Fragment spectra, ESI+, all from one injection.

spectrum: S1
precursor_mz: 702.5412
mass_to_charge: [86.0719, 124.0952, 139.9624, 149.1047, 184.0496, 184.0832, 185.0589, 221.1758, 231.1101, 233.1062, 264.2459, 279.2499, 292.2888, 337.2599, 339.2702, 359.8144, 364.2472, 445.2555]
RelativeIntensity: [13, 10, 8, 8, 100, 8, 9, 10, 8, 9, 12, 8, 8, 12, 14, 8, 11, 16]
Best ion formula, uncertain: C39H77NO7P+. A better scan would help confirm this. Retention 300 s.
Peaks: 445.2555 C22H40NO6P+•; 364.2472 C21H34NO4+; 339.2702 C24H35O+; 221.1758 C11H25O4+; 185.0589 C12H9O2+

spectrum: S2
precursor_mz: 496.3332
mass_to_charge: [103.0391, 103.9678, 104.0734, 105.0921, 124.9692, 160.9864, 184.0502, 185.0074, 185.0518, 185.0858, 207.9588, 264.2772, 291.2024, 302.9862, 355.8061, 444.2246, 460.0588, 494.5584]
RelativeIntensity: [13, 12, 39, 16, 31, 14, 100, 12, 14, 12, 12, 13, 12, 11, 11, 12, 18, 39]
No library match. No confident formula. Small ions: 105.0921 C5H13O2+, 103.0391 C4H7O3+. Retention 333 s.

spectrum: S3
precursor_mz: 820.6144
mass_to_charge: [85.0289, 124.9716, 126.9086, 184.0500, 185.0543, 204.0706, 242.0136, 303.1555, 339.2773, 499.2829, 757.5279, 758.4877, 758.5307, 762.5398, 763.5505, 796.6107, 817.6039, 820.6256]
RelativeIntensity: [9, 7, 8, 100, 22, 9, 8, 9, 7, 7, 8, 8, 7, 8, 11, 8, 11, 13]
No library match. No confident formula. Small ions: 85.0289 C4H5O2+. Retention 361 s.

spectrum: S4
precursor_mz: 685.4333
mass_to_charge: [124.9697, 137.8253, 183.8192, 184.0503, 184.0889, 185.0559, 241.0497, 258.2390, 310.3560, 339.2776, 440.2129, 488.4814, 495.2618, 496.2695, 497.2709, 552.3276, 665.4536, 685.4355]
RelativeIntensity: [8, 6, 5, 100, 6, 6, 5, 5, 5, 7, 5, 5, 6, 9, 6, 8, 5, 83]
Composition C42H63NaO4P+; not identified further. Another ion of the same compound would help confirm this. Retention 395 s.

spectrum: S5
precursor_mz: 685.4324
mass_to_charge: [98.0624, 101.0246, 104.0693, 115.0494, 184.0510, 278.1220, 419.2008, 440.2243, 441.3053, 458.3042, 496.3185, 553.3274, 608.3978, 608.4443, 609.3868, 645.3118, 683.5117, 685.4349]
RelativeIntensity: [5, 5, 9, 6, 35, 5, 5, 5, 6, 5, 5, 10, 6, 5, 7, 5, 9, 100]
Best ion formula, uncertain: C42H63NaO4P+. Another ion of the same compound would help confirm this. Retention 405 s.

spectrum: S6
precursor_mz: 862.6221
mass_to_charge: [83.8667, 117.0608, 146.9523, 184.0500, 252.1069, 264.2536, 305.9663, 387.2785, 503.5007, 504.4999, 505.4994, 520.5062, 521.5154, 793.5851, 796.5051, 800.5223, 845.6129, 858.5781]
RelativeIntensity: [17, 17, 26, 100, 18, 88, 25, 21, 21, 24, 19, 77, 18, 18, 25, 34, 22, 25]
Composition C46H88NO13+; not identified further. A better scan would help confirm this. Retention 423 s.

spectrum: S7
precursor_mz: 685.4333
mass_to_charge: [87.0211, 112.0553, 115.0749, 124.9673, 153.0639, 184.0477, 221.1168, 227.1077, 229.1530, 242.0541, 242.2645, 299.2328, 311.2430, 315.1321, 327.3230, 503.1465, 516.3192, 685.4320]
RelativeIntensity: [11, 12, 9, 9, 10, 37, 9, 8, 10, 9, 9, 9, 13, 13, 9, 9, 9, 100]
Composition C42H63NaO4P+; not identified further. Another ion of the same compound would help confirm this. Retention 434 s.

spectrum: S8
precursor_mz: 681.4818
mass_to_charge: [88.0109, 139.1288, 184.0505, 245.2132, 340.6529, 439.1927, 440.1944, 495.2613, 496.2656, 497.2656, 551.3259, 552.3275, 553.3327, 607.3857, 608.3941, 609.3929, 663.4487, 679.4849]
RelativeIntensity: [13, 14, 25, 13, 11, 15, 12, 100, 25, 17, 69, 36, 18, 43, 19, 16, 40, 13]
Best ion formula, uncertain: C42H67NO4P+. The selected precursor is its M+1 isotope peak. Retention 443 s.

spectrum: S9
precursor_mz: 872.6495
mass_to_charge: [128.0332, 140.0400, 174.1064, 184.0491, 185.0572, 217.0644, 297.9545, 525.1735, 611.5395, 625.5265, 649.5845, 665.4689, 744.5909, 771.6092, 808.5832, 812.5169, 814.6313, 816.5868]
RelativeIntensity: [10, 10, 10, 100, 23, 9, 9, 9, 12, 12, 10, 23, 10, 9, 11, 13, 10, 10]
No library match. No confident formula. Losses from the precursor: C4H8 to 816.5868. Retention 460 s.

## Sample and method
Instrument: maXis
Method: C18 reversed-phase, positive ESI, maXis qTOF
Run type: blank
Project: Cross Sectional CF Sputum Samples
